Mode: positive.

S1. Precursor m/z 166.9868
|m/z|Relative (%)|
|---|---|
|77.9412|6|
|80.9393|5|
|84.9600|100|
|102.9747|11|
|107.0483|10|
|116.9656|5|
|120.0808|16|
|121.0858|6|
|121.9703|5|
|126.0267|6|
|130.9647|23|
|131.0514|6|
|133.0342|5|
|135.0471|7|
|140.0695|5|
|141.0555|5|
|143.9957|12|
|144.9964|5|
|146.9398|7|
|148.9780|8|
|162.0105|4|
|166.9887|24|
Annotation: Likely inorganic or metal-containing ion. Estimated probability 0.80. tR 84 s.

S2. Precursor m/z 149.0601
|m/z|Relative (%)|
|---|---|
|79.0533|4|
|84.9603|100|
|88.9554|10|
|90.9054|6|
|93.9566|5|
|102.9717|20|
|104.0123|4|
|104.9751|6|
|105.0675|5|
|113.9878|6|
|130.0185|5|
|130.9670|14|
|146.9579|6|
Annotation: Ion formula C9H9O2+; adduct and structure open. This scan alone may not settle the call. Some main peaks are unassigned, so the spectrum may be mixed. tR 71 s.

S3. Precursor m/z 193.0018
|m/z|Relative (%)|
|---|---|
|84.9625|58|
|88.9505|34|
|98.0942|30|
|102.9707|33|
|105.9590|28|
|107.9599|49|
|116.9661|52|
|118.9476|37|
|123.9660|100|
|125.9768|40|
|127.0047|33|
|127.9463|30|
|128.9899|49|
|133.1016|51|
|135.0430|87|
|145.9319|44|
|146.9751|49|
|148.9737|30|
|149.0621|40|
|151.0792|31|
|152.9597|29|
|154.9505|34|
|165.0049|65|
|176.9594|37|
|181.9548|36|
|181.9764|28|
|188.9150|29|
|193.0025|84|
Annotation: Likely inorganic or metal-containing ion. Estimated probability 0.65. tR 72 s.

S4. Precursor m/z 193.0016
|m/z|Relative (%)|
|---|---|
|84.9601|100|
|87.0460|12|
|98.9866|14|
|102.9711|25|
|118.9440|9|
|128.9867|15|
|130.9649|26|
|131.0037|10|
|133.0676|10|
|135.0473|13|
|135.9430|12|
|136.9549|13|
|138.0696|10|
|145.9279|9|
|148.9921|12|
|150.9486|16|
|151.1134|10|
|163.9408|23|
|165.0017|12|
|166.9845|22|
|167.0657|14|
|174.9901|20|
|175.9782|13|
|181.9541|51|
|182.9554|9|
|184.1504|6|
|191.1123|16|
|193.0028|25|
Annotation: Likely inorganic or metal-containing ion. Estimated probability 0.65. tR 83 s.

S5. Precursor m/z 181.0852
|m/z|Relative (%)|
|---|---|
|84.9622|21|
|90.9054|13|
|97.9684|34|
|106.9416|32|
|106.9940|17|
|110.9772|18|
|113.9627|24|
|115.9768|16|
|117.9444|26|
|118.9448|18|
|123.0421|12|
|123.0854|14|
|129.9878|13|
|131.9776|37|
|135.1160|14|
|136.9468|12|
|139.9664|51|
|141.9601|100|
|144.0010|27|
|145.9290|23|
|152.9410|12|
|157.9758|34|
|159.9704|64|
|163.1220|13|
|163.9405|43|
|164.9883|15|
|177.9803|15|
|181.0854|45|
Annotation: Tentative composition C10H13O3+. The call may need more than this one scan. Some main peaks are unassigned, so the spectrum may be mixed. tR 70 s.

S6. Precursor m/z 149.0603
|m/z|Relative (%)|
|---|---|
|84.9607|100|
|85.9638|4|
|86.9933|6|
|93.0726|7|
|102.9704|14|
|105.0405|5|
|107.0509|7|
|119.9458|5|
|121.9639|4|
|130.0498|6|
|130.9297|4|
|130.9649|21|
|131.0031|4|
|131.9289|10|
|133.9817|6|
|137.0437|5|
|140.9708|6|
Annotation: Ion formula C9H9O2+; adduct and structure open. This scan alone may not settle the call. Some main peaks are unassigned, so the spectrum may be mixed. tR 76 s.

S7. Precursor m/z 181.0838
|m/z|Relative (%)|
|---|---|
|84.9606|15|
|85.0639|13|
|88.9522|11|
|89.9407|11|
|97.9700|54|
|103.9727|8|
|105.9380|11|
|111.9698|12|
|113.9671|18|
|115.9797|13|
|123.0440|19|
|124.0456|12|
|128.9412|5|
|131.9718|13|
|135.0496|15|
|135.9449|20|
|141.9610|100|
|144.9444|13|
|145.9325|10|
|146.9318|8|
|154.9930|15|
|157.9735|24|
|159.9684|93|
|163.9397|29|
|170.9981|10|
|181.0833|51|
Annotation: Likely inorganic or metal-containing ion. Estimated probability 0.80. tR 84 s.

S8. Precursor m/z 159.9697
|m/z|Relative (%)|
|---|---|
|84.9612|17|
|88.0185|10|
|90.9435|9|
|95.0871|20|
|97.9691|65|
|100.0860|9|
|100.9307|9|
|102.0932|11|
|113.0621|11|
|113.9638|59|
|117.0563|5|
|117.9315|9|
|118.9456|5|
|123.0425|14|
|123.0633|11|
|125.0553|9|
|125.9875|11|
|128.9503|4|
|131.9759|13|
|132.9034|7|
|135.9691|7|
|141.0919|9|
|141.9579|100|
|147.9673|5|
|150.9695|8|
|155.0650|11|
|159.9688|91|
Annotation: Likely inorganic or metal-containing ion. Estimated probability 0.65. tR 71 s.

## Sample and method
Organism: Mus musculus
Mass spectrometer: maXis 4G
Dose: undiluted
Material: peripheral blood plasma
Extract: methanol
Setting: germ-free
Study: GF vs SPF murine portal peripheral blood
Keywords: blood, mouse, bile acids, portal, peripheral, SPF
